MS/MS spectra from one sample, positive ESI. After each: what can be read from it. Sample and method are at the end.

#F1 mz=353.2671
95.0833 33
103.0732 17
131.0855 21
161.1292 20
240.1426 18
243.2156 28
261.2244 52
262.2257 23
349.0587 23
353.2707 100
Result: Composition C21H37O4+; not identified further. This scan alone may not settle the call. Much of the strong signal is not assigned to this ion. tR 6.2 min.

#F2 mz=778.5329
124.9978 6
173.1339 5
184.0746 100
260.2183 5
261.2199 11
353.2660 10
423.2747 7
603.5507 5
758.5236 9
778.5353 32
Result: Tentatively the lipid PC 36:6 (C44H76NO8P, [M+H]+). Confidence 0.65. tR 11.9 min.
Peak assignments: 261.2199: C18H29O+; 353.2660: C21H37O4+; 778.5353: precursor

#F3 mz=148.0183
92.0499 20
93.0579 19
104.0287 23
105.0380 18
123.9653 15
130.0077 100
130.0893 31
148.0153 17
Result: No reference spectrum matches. Formula: undetermined. Neutral losses: H2O to 130.0077, CO2 to 104.0287. tR 4.8 min.

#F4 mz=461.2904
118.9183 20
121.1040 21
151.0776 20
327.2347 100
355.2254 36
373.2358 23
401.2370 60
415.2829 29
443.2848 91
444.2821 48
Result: Tentative composition C27H41O6+. This scan alone may not settle the call. Much of the strong signal is not assigned to this ion. tR 7.8 min.

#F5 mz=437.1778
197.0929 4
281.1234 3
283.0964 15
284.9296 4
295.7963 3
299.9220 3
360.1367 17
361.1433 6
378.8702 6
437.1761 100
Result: Tentative composition C30H21N4+. This scan alone may not settle the call. tR 6.0 min.

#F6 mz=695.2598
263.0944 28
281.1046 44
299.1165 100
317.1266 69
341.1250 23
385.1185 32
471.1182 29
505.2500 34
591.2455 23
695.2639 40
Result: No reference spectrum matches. Tentative formulas, best first: C27H43N4O17+ (100% of fragment height). tR 2.6 min.

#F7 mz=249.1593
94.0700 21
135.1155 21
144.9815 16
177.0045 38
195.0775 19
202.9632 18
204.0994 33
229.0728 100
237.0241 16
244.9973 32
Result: Tentative composition C14H21N2O2+. This scan alone may not settle the call. Much of the strong signal is not assigned to this ion. tR 2.6 min.

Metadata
Source: Citrus sinensis
Acquired on: maXis 4G
Preparation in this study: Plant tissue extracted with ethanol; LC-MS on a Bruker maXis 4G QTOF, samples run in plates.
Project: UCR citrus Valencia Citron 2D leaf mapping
